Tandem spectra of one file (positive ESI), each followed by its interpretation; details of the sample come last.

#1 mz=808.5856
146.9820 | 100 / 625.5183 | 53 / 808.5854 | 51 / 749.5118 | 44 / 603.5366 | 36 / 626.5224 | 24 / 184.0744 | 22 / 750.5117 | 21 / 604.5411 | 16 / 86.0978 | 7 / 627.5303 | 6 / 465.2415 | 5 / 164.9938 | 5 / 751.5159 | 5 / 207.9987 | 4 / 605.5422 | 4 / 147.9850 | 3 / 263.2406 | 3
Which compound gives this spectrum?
Likely formula C44H84NO8P ([M+Na]+, ion C44H84NNaO8P+). RT = 8.9 min.
Peak assignments: 146.9820: C2H5NaO4P+ | 164.9938: C2H7NaO5P+ | 207.9987: C3H8NNaO6P+ | 465.2415: C23H39NaO6P+ | 749.5118: C41H75NaO8P+ (C3H9N lost) | 808.5854: precursor

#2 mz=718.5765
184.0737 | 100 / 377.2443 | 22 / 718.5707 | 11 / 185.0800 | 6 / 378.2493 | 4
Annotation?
Probably PC O-32:1, C40H80NO7P, as [M+H]+. RT = 8.9 min.
Peak assignments: 184.0737: C5H15NO4P+ | 718.5707: precursor

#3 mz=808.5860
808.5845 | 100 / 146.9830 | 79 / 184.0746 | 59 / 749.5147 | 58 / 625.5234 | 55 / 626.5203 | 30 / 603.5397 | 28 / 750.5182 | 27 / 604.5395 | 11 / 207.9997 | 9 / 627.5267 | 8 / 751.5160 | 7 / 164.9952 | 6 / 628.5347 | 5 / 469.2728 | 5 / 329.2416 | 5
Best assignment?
Composition C44H84NNaO8P+; not identified further. Likely class: Glycerophospholipids. RT = 9.5 min.
Peak assignments: 146.9830: C2H5NaO4P+ | 207.9997: C3H8NNaO6P+ | 625.5234: C41H69O4+ | 749.5147: C41H75NaO8P+ (C3H9N lost) | 808.5845: precursor

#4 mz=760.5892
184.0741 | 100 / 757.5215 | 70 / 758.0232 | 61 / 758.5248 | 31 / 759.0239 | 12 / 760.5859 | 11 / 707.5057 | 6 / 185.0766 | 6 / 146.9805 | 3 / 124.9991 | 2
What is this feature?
Lipid PC 34:1 (C42H82NO8P, [M+H]+); chains and positions are not fixed. Some main peaks are unassigned, so the spectrum may be mixed. RT = 9.8 min

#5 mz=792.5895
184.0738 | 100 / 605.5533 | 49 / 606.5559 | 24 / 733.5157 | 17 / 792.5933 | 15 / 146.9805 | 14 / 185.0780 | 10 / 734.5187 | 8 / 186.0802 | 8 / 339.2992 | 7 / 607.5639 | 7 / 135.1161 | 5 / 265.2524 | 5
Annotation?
Precursor loses C3H9N to 733.5157. No confident formula. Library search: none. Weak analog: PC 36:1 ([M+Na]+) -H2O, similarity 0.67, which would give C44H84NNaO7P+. RT = 10.1 min

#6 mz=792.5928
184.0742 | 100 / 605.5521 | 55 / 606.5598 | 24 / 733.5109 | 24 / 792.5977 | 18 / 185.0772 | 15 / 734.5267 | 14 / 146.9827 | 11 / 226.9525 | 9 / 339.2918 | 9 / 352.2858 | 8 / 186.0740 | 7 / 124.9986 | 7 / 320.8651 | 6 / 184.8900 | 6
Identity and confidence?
No confident formula. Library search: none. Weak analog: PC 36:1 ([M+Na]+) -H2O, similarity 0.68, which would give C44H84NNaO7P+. RT = 10.1 min

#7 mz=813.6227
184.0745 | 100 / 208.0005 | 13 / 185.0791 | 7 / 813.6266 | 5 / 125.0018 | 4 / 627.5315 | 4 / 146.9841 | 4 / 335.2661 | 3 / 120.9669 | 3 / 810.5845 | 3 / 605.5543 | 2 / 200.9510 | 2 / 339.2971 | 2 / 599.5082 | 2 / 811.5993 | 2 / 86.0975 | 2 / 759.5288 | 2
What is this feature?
Probably PC 38:3, C46H86NO8P, as [M+H]+. What was isolated is the M+1 isotope of that ion. RT = 10.2 min

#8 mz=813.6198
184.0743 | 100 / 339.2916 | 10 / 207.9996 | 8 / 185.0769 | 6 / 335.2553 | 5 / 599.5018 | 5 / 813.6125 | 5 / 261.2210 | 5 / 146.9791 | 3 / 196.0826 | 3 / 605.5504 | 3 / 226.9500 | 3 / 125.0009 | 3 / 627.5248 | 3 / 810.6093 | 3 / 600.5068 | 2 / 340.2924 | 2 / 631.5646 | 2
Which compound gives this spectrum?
Probably PC 38:3, C46H86NO8P, as [M+H]+. What was isolated is the M+1 isotope of that ion. RT = 10.2 min

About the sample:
Source given for the study: food metagenome
Acquired on: maXis
Extract: ethanol
Method: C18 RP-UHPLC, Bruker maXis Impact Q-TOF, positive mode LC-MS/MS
Material: food and beverage
Study: Global Foodomics dataset 3500
Keywords: food
